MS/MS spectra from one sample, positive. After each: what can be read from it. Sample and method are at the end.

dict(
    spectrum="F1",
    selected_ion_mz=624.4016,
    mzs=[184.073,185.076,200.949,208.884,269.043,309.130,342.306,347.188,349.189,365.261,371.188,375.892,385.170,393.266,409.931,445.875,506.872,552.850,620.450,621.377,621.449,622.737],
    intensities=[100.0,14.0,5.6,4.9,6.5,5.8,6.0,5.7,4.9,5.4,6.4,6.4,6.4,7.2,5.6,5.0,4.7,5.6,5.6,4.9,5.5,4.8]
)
A weak lead: LPC 26:6, C34H58NO7P, [M+H]+. Retention 7.2 min.
Peak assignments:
  184.073 C5H15NO4P+

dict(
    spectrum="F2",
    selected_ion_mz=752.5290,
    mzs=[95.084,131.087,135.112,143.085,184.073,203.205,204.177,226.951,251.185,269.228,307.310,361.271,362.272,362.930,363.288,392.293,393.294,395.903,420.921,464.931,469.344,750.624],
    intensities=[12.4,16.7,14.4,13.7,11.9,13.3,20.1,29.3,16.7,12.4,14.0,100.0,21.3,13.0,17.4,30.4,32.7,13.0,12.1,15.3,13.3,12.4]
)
Ion formula probably C42H75NO8P+. Retention 9.7 min.
Peak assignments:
  95.084 C7H11+
  143.085 C11H11+
  184.073 C5H15NO4P+
  204.177 C14H22N+
  251.185 C12H27O5+
  269.228 C20H29+
  361.271 C23H37O3+
  362.272 C22H36NO3+
  363.288 C23H39O3+
  469.344 C27H50O4P+

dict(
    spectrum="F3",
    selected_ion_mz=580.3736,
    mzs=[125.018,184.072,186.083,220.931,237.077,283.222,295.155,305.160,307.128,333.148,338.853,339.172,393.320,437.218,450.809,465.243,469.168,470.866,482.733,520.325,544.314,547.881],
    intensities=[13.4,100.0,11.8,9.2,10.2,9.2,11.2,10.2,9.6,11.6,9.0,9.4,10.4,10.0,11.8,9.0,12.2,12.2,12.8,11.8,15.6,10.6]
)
Ion formula probably C32H55NO6P+. A better scan would help confirm this. Retention 6.7 min.

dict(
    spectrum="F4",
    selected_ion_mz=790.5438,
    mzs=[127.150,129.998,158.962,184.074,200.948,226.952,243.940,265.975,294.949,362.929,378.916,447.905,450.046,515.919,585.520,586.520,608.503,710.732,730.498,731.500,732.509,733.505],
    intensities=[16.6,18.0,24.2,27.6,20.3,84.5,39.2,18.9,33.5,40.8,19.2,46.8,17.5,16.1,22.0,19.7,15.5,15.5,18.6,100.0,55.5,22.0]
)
Ion formula probably C43H78NNaO8P+. This ion alone may not settle the call. Retention 10.3 min.

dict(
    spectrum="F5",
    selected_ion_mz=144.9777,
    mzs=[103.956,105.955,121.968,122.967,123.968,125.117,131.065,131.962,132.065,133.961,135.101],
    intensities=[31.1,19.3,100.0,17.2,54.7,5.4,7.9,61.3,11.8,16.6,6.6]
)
Likely inorganic or metal-containing ion. Retention 12.5 min.

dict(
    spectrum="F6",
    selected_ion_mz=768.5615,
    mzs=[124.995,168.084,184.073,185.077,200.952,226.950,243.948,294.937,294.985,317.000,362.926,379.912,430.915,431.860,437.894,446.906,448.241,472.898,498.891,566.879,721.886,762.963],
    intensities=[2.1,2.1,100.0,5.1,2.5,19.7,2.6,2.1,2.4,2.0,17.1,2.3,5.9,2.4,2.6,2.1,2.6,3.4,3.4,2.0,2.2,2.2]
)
Likely formula C43H78NO8P ([M+H]+, ion C43H79NO8P+). Retention 9.8 min.

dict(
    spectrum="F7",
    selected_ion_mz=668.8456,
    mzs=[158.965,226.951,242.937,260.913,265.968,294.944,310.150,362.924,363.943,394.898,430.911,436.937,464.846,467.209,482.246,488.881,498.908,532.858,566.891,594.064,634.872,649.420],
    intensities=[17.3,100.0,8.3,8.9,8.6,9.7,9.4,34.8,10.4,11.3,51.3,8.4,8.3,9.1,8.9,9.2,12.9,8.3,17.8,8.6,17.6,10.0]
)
Likely inorganic or metal-containing ion. A better scan would help confirm this. Retention 12.8 min.

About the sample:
Species: Acropora yongei
Instrument: maXis
Run details: extract: 70% methanol; method: C18 UPLC, positive ESI, maXis Q-TOF; material: coral tissue extract
Study: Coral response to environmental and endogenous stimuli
